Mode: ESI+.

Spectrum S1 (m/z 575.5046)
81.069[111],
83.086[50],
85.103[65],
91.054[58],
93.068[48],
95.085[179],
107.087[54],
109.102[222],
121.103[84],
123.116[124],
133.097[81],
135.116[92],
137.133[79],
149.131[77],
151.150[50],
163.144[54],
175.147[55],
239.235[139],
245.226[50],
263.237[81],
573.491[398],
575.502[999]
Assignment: Ion formula probably C37H67O4+. The call may need more than this one scan. tR 9.9 min.

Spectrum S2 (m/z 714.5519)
184.072[40],
233.225[45],
245.225[50],
250.253[109] C17H32N+,
262.253[999] C18H32N+,
263.257[213],
272.257[62] C16H34NO2+,
280.264[120] C18H34NO+,
281.267[32],
411.346[30],
504.478[66] C33H62NO2+,
516.479[251] C34H62NO2+ loss of C6H14O7,
517.480[106],
518.491[58] C34H64NO2+ loss of C6H12O7,
534.491[224] C34H64NO3+ loss of C6H12O6,
535.495[72],
573.488[42] C37H65O4+ loss of C3H11NO5,
575.503[279] C37H67O4+ loss of C3H9NO5,
576.509[63],
589.479[60],
696.540[89] C40H74NO8+ loss of H2O,
697.544[41]
Assignment: A weak lead: HexCer 34:2;O3, C40H75NO9, [M+H]+. Confidence 0.52. tR 10.0 min.

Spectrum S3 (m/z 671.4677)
107.086[115] C8H11+,
135.115[115],
149.000[125] C4H6O4P+,
155.012[110],
261.220[293] C18H29O+,
313.276[208],
317.250[99],
335.227[117],
335.252[116],
543.404[414],
544.405[106],
545.421[567] C34H57O5+ loss of C3H11O3P,
546.427[197],
547.438[101] C34H59O5+ loss of C3H9O3P,
549.489[165] C35H65O4+ loss of C2H3O4P,
573.488[999] C37H65O4+ loss of H3PO4,
574.491[493],
575.497[200],
668.405[102],
668.462[117],
669.422[471],
669.471[352]
Assignment: Ion C37H68O8P+, likely [M+H]+ of C37H67O8P; structure open. This scan alone may not settle the call. Confidence 0.77. tR 10.1 min.

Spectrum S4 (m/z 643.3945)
148.996[345],
293.210[53] C18H29O3+,
303.270[29],
333.200[29],
337.275[44] C21H37O3+,
359.125[75] C14H25NaO7P+,
367.254[40],
387.214[31],
471.288[56] C25H44O6P+ loss of C7H17NaO3,
489.299[32],
495.402[122] C28H56NaO5+ loss of C4H5O4P,
496.411[34],
515.383[28],
517.388[999] C30H54NaO5+ loss of C2H7O4P,
518.391[350],
519.395[59],
520.396[29],
521.418[54] C30H58NaO5+ loss of C2H3O4P,
535.395[88] C30H56NaO6+ loss of C2H5O3P,
536.399[42],
641.398[30],
643.397[866] precursor
Assignment: Ion formula probably C32H61NaO9P+. Confidence 0.62. tR 10.2 min.

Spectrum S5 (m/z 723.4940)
95.085[104] C7H11+,
121.102[96] C9H13+,
135.117[95] C10H15+,
148.997[726] C2H7NaO4P+,
183.041[130],
261.221[91] C18H29O+,
335.260[96] C21H35O3+,
337.274[113] C21H37O3+,
339.290[125] C21H39O3+,
573.486[103],
575.504[191] C37H67O4+ loss of C2H6NaO4P,
576.507[89],
595.471[236],
596.473[113],
597.488[999],
598.490[385],
599.502[413] C37H68NaO4+ loss of C2H5O4P,
600.505[140],
601.520[814] C37H70NaO4+ loss of C2H3O4P,
602.524[199],
721.481[247],
723.496[441] precursor
Assignment: Tentatively 1-palmitoyl-2-linoleoyl-glycero-3-phosphoethanol, CCCCCC=CCC=CCCCCCCCC(=O)OC(COC(=O)CCCCCCCCCCCCCCC)COP(=O)(O)OCC or a related isomer (C39H73O8P, [M+Na]+). Confidence 0.58. tR 10.2 min.

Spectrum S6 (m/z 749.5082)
148.998[999] C2H7NaO4P+,
167.008[86] C2H9NaO5P+,
313.274[72] C19H37O3+,
465.241[72],
467.251[82] C23H41NaO6P+,
575.507[125],
576.509[95],
577.521[155] C37H69O4+ loss of C4H6NaO4P,
578.523[89],
599.507[81],
601.520[285] C39H69O4+ loss of C2H6NaO4P,
602.520[111],
620.472[132],
621.486[213],
622.486[94],
623.499[579],
624.503[204],
627.457[79] C39H64O4P+ loss of C2H11NaO4,
627.537[124],
746.488[177],
747.491[281],
749.510[782] precursor
Assignment: Ion C41H75NaO8P+, likely [M+Na]+ of C41H75O8P; structure open. Likely class: Glycerophospholipids. Confidence 0.94. tR 10.2 min.
Chance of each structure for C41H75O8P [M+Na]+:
- CCCCCC=CCC=CCCCCCCCC(=O)OC(COC(=O)CCCCCCCC=CCCCCCCCC)COP(=O)(O)OCC, p=30%
- CCC=CCC=CCC=CCCCCCCCCCC(=O)OC(COC(=O)CCCCCCCCCCCCCCC)COP(=O)(O)OCC, p=8%
- CCCC=CCC=CCCCCCCCC(=O)OC(COC(=O)CCCCCCCCCC=CCCCCCCCC)COP(=O)(O)OCC, p=4%
- something else, p=58%

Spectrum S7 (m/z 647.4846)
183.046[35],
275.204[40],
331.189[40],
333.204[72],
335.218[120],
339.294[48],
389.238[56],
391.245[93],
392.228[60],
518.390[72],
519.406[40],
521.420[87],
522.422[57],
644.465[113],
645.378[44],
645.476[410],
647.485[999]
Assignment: Ion formula probably C37H68NaO7+. This scan alone may not settle the call. tR 10.4 min.

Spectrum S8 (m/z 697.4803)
95.086[84] C7H11+,
121.101[61] C9H13+,
123.117[45] C9H15+,
135.115[55],
137.133[51] C10H17+,
147.117[43] C11H15+,
155.010[59],
183.042[131],
239.236[120] C16H31O+,
261.222[68] C18H29O+,
263.238[69] C18H31O+,
313.274[155] C19H37O3+,
317.249[42] C21H33O2+,
335.258[50] C21H35O3+,
337.273[56] C21H37O3+,
571.468[43] C35H64NaO4+ loss of C2H7O4P,
573.488[838] C35H66NaO4+ loss of C2H5O4P,
574.492[286],
575.504[999],
576.509[225],
599.502[100] C37H68NaO4+ loss of H3PO4,
600.509[59]
Assignment: Ion C37H71NaO8P+, likely [M+Na]+ of C37H71O8P; structure open. Likely class: Glycerophospholipids. This scan alone may not settle the call. Confidence 0.71. tR 10.4 min.
Chance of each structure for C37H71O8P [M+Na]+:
- CCCCCCC=CCCCCCCCC(=O)OC(COC(=O)CCCCCCCCCCCCCCC)COP(=O)(O)OCC, p=25%
- CCCCCCCCC=CCCCCCCCC(=O)OC(COC(=O)CCCCCCCCCCCCC)COP(=O)(O)OCC, p=3%
- something else, p=72%

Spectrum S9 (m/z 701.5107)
81.070[32],
95.087[52] C7H11+,
109.103[45],
123.116[36],
135.117[33],
137.133[32],
149.132[30],
155.011[36],
183.041[130] C5H12O5P+,
184.073[234] C9H12O4+•,
239.239[82],
261.221[50] C18H29O+,
263.237[73] C18H31O+,
313.275[163],
314.277[27],
337.276[64],
573.488[488] C37H65O4+ loss of C2H9O4P,
574.492[176],
575.503[999] C37H67O4+ loss of C2H7O4P,
576.509[385],
577.512[60],
600.504[30]
Assignment: Tentatively 1-palmitoyl-2-linoleoyl-glycero-3-phosphoethanol, CCCCCC=CCC=CCCCCCCCC(=O)OC(COC(=O)CCCCCCCCCCCCCCC)COP(=O)(O)OCC or a related isomer (C39H73O8P, [M+H]+). Likely class: Glycerophospholipids. Confidence 0.55. tR 10.4 min.
Chance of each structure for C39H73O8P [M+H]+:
- 1-palmitoyl-2-linoleoyl-glycero-3-phosphoethanol, CCCCCC=CCC=CCCCCCCCC(=O)OC(COC(=O)CCCCCCCCCCCCCCC)COP(=O)(O)OCC, p=55%
- CCCCCC=CCC=CCCCCCCCC(=O)OCC(COP(=O)(O)OCC)OC(=O)CCCCCCCCCCCCCCC, p=13%
- CCCCCC=CCC=CCCCCCCCC(=O)OC(COC(=O)C(C)CCCCCCCCCCCCC)COP(=O)(O)OCC, p=3%
- something else, p=29%

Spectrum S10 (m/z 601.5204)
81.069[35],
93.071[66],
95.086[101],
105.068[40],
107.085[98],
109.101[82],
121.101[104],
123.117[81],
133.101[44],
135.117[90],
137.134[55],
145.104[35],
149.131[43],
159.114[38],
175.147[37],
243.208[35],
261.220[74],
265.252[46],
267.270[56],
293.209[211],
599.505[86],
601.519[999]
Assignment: Fragments with one fitting formula: 135.117 C10H15+, 133.101 C10H13+, 123.117 C9H15+, 121.101 C9H13+, 109.101 C8H13+, 107.085 C8H11+, 95.086 C7H11+. tR 10.5 min.

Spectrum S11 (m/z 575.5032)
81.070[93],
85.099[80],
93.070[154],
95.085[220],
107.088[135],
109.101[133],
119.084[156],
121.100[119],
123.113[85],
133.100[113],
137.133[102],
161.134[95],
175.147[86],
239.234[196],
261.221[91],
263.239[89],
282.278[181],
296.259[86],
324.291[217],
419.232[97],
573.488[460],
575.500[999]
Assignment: Ion formula probably C37H67O4+. This scan alone may not settle the call. tR 10.5 min.

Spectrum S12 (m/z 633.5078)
95.084[29],
183.174[22] C12H23O+,
277.218[28] C18H29O2+,
293.209[137] C16H30NaO3+,
294.216[36],
339.280[23],
349.232[26],
351.253[27] C21H35O4+,
355.285[73] C21H39O4+,
377.269[31],
383.316[76] C23H43O4+,
411.346[56],
433.328[48] C25H46NaO4+,
439.376[20],
495.403[23],
495.440[99],
496.452[24],
508.415[20],
517.422[44] C31H58NaO4+ loss of C6H12O2,
613.488[22],
631.493[131],
633.507[999] precursor
Assignment: Ion C37H70NaO6+, likely [M+Na]+ of C37H70O6; structure open. Likely class: Glycerolipids. Confidence 0.74. tR 10.5 min.

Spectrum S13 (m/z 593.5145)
83.086[32],
95.086[70] C7H11+,
109.101[83] C8H13+,
121.101[39],
123.117[45] C9H15+,
137.132[37],
151.149[29],
161.134[33],
163.146[31],
221.227[24],
239.239[74],
245.228[65],
257.250[37],
263.238[133] C18H31O+,
313.274[999] C19H37O3+,
314.279[194],
315.281[24],
337.274[772] C21H37O3+,
338.276[196],
339.279[28],
575.505[227] C37H67O4+ loss of H2O,
576.504[108]
Assignment: Ion formula probably C37H69O5+. tR 10.6 min.

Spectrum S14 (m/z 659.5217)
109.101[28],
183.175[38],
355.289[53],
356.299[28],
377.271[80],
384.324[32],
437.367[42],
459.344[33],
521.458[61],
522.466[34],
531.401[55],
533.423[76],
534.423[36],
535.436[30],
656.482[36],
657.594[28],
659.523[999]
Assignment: Ion formula probably C39H72NaO6+. This scan alone may not settle the call. tR 10.7 min.

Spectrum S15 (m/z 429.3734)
109.101[35],
135.079[35],
137.096[54] C9H13O+,
139.075[33],
149.095[118] C10H13O+,
151.074[38],
163.112[199] C11H15O+,
165.091[999] C10H13O2+,
166.096[108],
175.113[80] C12H15O+,
177.093[249],
177.127[48] C12H17O+,
178.095[34],
187.113[42] C13H15O+,
189.129[36],
191.106[178] C12H15O2+,
205.123[135] C13H17O2+,
219.136[124],
233.154[53] C15H21O2+ loss of C14H28,
289.216[37],
317.245[39],
429.375[177] precursor
Assignment: Ion C29H49O2+, likely [M+H]+ of C29H48O2; structure open. Likely class: Prenol lipids. Confidence 0.73. tR 10.7 min.
Chance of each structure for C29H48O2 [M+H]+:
- C=C(C)CCCC(C)CCCC(C)CCCC1(C)CCc2c(C)c(O)c(C)c(C)c2O1, p=30%
- C=C(C)C(CCC(C)CCCC(C)C)CCC1(C)CCc2c(C)c(O)c(C)c(C)c2O1, p=3%
- something else, p=67%

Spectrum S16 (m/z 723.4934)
95.086[39],
109.102[34],
121.101[46] C9H13+,
135.116[42] C10H15+,
148.998[146],
149.133[28],
183.042[72] C5H12O5P+,
261.222[95] C18H29O+,
317.249[44] C21H33O2+,
335.259[58] C21H35O3+,
339.288[31],
341.307[92],
595.468[66],
596.471[30],
597.486[114],
598.490[60],
599.504[145] C39H67O4+ loss of C2H5O4P,
600.509[56],
601.520[999] C39H69O4+ loss of C2H3O4P,
602.524[238],
721.474[57],
723.492[84] precursor
Assignment: Ion C41H72O8P+, likely [M+H]+ of C41H71O8P; structure open. This scan alone may not settle the call. Confidence 0.74. tR 10.7 min.
Chance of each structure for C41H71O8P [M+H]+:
- CCC=CCC=CCC=CCCCCCCCC(=O)OC(COC(=O)CCCCCCCC=CCC=CCCCCC)COP(=O)(O)OCC, p=30%
- something else, p=70%

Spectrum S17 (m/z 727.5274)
81.070[24],
95.086[47] C7H11+,
109.102[36],
121.101[44] C9H13+,
123.118[32],
135.117[44] C10H15+,
149.133[26],
155.011[25],
161.134[27],
183.042[94] C5H12O5P+,
261.221[90] C18H29O+,
267.268[38],
317.247[34],
335.259[68] C21H35O3+,
339.290[29],
341.306[105] C21H41O3+,
342.311[34],
599.503[97] C39H67O4+ loss of C2H9O4P,
600.508[40],
601.520[999] C39H69O4+ loss of C2H7O4P,
602.523[439],
603.526[90]
Assignment: Tentatively CCCCCC=CCC=CCCCCCCCC(=O)OC(COC(=O)CCCCCCCC=CCCCCCCCC)COP(=O)(O)OCC or a related isomer (C41H75O8P, [M+H]+). Confidence 0.58. tR 10.8 min.
Chance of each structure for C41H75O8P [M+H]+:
- CCCCCC=CCC=CCCCCCCCC(=O)OC(COC(=O)CCCCCCCC=CCCCCCCCC)COP(=O)(O)OCC, p=58%
- CCCCCC=CCC=CCCCCCCCCCC(=O)OC(COC(=O)CCCCCCCC=CCCCCCC)COP(=O)(O)OCC, p=4%
- something else, p=38%

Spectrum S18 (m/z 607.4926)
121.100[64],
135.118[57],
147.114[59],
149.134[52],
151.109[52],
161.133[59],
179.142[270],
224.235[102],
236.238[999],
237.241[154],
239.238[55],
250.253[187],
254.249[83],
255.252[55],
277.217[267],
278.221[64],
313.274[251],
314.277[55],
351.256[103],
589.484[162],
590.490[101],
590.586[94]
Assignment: Ion formula C37H67O6+; adduct and structure open. Some main peaks are unassigned, so the spectrum may be mixed. tR 10.9 min.

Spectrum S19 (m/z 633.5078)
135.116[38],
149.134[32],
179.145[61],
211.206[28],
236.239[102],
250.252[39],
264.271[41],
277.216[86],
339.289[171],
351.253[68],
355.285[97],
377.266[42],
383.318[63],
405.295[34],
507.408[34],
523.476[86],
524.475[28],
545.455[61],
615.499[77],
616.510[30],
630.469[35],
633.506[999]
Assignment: Ion formula C37H70NaO6+; adduct and structure open. This scan alone may not settle the call. tR 10.9 min.

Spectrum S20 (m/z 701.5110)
81.071[34],
95.086[61] C7H11+,
107.084[27],
109.101[53] C8H13+,
123.120[40],
135.115[32],
137.132[33],
147.117[32],
183.041[123] C5H12O5P+,
239.237[126] C16H31O+,
261.219[58],
263.233[67],
313.274[165] C19H37O3+,
314.277[43],
335.255[46],
337.276[45],
573.488[692] C37H65O4+ loss of C2H9O4P,
574.490[247],
575.416[31],
575.504[999] C37H67O4+ loss of C2H7O4P,
576.509[432],
577.508[67]
Assignment: Tentatively 1-palmitoyl-2-linoleoyl-glycero-3-phosphoethanol, CCCCCC=CCC=CCCCCCCCC(=O)OC(COC(=O)CCCCCCCCCCCCCCC)COP(=O)(O)OCC or a related isomer (C39H73O8P, [M+H]+). Likely class: Glycerophospholipids. Confidence 0.55. tR 10.9 min.
Chance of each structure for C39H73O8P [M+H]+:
- 1-palmitoyl-2-linoleoyl-glycero-3-phosphoethanol, CCCCCC=CCC=CCCCCCCCC(=O)OC(COC(=O)CCCCCCCCCCCCCCC)COP(=O)(O)OCC, p=55%
- CCCCCC=CCC=CCCCCCCCC(=O)OCC(COP(=O)(O)OCC)OC(=O)CCCCCCCCCCCCCCC, p=13%
- CCCCCC=CCC=CCCCCCCCC(=O)OC(COC(=O)C(C)CCCCCCCCCCCCC)COP(=O)(O)OCC, p=3%
- something else, p=29%

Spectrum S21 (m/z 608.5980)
109.101[41] C8H13+,
133.103[29],
151.111[111] C10H15O+,
161.131[37],
224.236[103],
225.240[45],
236.237[999] C16H30N+,
237.241[197],
238.247[31],
250.255[201],
251.256[39],
254.249[237] C16H32NO+,
255.253[60],
264.267[42],
277.216[220] C18H29O2+,
313.273[131] C19H37O3+,
351.252[55],
572.573[44],
589.483[50],
590.491[52],
590.590[72] C39H76NO2+ loss of H2O,
591.588[68]
Assignment: A weak lead: Cer 39:1;O2, C39H77NO3, [M+H]+. This scan alone may not settle the call. Confidence 0.55. tR 10.9 min.

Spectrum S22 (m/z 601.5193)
83.086[55] C6H11+,
91.055[71] C7H7+,
93.069[86] C7H9+,
95.086[154] C7H11+,
107.084[72],
109.101[97] C8H13+,
110.104[42],
111.117[44] C8H15+,
119.085[47] C9H11+,
121.101[117] C9H13+,
131.085[45] C10H11+,
133.102[61] C10H13+,
135.117[127] C10H15+,
147.116[61] C11H15+,
149.134[42],
159.116[40] C12H15+,
261.221[76] C18H29O+,
599.498[83],
601.519[999] precursor
Assignment: Ion formula probably C39H69O4+. tR 11.0 min.

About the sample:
Source given for the study: food metagenome
Acquired on: maXis
Preparation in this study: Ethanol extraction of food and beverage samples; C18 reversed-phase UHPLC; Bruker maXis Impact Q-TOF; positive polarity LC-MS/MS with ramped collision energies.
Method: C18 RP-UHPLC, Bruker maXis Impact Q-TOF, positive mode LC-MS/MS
Material: food and beverage
Extract: ethanol
Project: Global Foodomics dataset 3500
Repository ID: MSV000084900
